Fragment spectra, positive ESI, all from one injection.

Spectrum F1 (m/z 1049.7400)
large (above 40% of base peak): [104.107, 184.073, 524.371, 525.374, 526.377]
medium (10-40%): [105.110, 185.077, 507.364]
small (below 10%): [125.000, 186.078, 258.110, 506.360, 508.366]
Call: Composition C52H109N2O14P2+; not identified further. What was isolated is the M+2 isotope of that ion. RT = 549 s

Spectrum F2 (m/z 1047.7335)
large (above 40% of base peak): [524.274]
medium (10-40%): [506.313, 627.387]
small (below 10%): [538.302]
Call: Tentative composition C52H109N2O14P2+. This scan alone may not settle the call. Some main peaks are unassigned, so the spectrum may be mixed. RT = 548 s

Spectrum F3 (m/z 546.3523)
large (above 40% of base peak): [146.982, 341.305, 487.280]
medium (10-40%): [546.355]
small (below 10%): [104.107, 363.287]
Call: Probably LPC 18:0, C26H54NO7P, as [M+Na]+. Confidence 0.74. RT = 532 s.
Peaks: 546.355: C26H54NNaO7P+ precursor; 487.280: C23H45NaO7P+; 341.305: C21H41O3+; 146.982: C2H5NaO4P+; 104.107: C5H14NO+

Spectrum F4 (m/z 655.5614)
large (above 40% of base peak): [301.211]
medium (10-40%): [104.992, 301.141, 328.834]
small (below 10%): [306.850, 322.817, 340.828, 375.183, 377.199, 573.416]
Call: Tentative composition C38H75N2O6+. This scan alone may not settle the call. RT = 535 s

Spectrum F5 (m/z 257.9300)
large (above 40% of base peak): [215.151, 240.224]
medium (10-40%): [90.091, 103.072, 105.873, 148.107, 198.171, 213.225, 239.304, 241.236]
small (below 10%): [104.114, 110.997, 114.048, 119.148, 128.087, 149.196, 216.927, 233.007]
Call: No formula scored well. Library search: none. RT = 593 s

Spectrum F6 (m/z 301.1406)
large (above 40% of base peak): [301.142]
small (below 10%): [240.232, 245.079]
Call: Composition C16H22NaO4+; not identified further. This ion alone may not settle the call. RT = 527 s

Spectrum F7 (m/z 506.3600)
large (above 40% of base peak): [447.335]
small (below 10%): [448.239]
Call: Tentative composition C26H53NO6P+. RT = 549 s

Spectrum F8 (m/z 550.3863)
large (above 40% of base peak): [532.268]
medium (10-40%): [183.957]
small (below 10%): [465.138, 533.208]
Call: Tentative composition C28H57NO7P+. Some main peaks are unassigned, so the spectrum may be mixed. RT = 572 s

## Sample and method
Source: Homo sapiens
Mass spectrometer: LTQ Velos ETD
Clinical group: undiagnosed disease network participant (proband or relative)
Method: LC-MS/MS lipidomics, positive mode
Material: blood plasma
Dataset: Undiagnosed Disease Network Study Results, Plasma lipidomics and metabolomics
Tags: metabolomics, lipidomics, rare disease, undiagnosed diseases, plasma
